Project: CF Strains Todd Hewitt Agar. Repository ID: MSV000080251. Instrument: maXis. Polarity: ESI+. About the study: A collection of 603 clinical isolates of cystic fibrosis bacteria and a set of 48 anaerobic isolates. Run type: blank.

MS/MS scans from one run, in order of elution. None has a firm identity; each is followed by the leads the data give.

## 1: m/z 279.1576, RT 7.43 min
peak 149.0230 / 999 [C8H5O3+]
peak 191.0845 / 165 [C15H11+ (loss of CH12O4)]
peak 195.9701 / 134
peak 128.0664 / 114
peak 208.1449 / 104
peak 205.1017 / 103
peak 113.1050 / 98
peak 216.0920 / 95
peak 179.0828 / 94
peak 165.0642 / 89
peak 93.0299 / 73
peak 150.0280 / 69
peak 98.8967 / 67
peak 148.9873 / 65
peak 216.9432 / 64
peak 155.0855 / 61
peak 202.0696 / 47
peak 124.9407 / 41
Result: [M+H]+ of C16H22O4; a weak lead is Dibutyl phthalate, CCCCOC(=O)c1ccccc1C(=O)OCCCC or something close to it.
Structure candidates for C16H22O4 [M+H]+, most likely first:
- Dibutyl phthalate, CCCCOC(=O)c1ccccc1C(=O)OCCCC 0.19
- not listed 0.81

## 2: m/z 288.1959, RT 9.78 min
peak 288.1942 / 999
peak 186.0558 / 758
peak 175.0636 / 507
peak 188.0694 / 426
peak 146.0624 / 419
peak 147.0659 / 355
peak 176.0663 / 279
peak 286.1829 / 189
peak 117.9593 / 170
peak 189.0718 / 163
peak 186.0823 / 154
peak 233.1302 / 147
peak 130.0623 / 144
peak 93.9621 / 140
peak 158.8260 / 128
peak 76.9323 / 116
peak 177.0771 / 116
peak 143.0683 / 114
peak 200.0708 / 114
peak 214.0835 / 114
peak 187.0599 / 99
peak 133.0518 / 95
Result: Ion formula C18H26NO2+; adduct and structure open. This scan alone may not settle the call. Some main peaks are unassigned, so the spectrum may be mixed.

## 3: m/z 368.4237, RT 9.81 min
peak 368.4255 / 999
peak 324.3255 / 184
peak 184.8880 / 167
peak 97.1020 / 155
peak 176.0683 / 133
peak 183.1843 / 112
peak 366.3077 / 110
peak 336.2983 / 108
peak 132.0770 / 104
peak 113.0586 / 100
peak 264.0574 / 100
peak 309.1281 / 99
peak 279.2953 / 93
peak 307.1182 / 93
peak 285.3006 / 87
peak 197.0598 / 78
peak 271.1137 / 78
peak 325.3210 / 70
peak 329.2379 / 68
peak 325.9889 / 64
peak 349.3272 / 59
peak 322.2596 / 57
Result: Ion formula probably C25H54N+. This scan alone may not settle the call.

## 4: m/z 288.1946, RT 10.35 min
peak 175.0626 / 999
peak 288.1946 / 875 [C18H26NO2+ precursor]
peak 186.0533 / 817
peak 188.0696 / 353 [C11H10NO2+]
peak 146.0604 / 220 [C9H8NO+]
peak 147.0687 / 218
peak 202.0844 / 208 [C12H12NO2+ (loss of C6H14)]
peak 176.0654 / 190
peak 93.0566 / 182
peak 160.0885 / 168
peak 189.0727 / 159
peak 144.0806 / 145 [C10H10N+]
peak 195.0969 / 145
peak 157.0894 / 124
peak 146.0342 / 122
peak 149.0889 / 122
peak 133.0747 / 119
peak 201.1152 / 119
peak 286.1736 / 119
peak 203.0849 / 112
peak 216.1822 / 108
peak 118.0888 / 105
Result: Ion formula probably C18H26NO2+.

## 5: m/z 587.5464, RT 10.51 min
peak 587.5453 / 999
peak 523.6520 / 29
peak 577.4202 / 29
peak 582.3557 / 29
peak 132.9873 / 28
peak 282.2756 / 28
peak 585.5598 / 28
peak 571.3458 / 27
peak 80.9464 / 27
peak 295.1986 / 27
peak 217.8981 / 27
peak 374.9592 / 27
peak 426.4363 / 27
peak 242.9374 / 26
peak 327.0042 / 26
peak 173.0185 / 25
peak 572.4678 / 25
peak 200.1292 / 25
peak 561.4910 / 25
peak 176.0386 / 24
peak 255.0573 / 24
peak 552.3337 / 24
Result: Ion formula probably C36H72N2NaO2+. This ion alone may not settle the call.

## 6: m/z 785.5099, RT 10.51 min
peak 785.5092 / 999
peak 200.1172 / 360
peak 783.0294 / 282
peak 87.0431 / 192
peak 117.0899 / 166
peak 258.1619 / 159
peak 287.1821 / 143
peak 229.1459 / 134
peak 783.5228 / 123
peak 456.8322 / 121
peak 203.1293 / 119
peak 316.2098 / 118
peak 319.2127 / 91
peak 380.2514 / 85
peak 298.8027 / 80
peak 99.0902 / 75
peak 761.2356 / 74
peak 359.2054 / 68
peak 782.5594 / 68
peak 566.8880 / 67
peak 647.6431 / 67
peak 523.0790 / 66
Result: Not annotated.

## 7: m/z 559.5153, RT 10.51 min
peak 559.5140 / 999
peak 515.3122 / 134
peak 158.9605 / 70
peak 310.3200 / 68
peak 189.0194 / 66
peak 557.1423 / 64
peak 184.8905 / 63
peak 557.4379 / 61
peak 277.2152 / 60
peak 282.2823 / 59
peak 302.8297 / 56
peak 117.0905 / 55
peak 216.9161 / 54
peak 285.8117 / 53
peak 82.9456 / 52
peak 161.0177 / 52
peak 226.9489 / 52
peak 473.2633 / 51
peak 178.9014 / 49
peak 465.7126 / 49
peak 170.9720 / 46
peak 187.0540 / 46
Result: Ion formula probably C34H68N2NaO2+. This ion alone may not settle the call.

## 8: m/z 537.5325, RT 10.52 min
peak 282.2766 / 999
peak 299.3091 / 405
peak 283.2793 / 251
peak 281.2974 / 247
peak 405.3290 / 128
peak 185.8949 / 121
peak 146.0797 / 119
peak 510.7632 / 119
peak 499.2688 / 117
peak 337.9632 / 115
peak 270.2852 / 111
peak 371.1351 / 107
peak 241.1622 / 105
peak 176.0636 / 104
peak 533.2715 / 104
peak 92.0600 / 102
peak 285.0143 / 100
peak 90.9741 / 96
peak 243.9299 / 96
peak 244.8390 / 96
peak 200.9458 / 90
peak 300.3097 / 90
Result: Ion formula probably C34H69N2O2+. This scan alone may not settle the call. Some main peaks are unassigned, so the spectrum may be mixed.

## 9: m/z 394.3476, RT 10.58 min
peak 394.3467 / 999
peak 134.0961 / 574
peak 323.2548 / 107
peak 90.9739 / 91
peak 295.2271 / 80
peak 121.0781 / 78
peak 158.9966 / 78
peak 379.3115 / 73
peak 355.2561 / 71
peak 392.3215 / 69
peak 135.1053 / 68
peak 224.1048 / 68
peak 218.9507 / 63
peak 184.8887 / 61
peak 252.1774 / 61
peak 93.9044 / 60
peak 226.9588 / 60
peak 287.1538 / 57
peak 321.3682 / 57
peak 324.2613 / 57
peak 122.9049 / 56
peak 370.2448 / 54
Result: [M+H]+ of C28H43N; a weak lead is DODPA, CC(C)(C)CC(C)(C)c1ccc(Nc2ccc(C(C)(C)CC(C)(C)C)cc2)cc1 or something close to it.

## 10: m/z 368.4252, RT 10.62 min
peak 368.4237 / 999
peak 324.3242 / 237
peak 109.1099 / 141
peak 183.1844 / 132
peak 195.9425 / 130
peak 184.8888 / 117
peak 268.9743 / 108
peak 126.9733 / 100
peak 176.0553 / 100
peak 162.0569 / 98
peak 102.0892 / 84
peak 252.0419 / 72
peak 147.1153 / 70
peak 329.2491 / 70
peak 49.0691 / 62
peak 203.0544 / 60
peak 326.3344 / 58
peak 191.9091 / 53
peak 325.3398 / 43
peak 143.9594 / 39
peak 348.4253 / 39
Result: Ion formula probably C25H54N+. This scan alone may not settle the call.

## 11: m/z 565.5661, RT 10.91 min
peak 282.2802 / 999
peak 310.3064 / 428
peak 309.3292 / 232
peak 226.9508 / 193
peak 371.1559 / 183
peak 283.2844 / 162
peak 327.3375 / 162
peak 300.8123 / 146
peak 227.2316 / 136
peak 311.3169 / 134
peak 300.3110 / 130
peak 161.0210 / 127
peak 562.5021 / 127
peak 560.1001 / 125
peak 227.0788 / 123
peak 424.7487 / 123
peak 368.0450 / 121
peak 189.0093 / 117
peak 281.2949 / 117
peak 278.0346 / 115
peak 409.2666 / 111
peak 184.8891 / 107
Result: Ion formula probably C36H73N2O2+. This scan alone may not settle the call. Some main peaks are unassigned, so the spectrum may be mixed.

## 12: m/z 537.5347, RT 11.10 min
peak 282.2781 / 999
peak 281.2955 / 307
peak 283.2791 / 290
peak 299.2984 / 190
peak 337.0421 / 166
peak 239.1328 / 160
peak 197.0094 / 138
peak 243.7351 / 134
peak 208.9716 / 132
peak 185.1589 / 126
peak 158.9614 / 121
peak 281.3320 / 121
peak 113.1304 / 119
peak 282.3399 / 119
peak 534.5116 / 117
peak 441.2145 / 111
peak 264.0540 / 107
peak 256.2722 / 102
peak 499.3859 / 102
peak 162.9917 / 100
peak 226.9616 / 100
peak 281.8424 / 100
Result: Ion formula probably C34H69N2O2+. Some main peaks are unassigned, so the spectrum may be mixed.

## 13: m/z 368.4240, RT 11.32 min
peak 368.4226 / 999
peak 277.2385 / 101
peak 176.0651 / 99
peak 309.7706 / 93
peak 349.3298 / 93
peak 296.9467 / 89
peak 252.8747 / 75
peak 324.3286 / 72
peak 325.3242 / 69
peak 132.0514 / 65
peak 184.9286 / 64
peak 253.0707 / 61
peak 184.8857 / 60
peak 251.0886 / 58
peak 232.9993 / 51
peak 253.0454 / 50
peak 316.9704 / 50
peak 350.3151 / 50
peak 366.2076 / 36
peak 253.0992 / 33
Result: Ion formula probably C25H54N+. This scan alone may not settle the call.

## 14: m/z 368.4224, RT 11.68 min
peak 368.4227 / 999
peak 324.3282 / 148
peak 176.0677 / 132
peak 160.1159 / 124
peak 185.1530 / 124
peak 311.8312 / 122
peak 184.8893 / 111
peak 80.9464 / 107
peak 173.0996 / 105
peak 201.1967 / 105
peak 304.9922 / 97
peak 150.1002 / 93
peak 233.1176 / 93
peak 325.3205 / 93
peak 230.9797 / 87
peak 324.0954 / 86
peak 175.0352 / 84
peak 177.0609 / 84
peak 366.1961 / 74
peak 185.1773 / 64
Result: Ion formula probably C25H54N+. This scan alone may not settle the call.

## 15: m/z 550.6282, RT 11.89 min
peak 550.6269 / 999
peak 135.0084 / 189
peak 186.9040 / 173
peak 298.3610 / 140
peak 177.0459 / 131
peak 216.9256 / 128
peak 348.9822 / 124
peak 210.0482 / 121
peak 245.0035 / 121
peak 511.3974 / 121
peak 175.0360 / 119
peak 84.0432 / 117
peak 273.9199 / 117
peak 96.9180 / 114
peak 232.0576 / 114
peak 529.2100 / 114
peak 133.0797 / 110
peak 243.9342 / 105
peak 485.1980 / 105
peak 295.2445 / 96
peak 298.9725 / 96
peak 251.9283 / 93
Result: Ion formula probably C38H80N+. Some main peaks are unassigned, so the spectrum may be mixed.
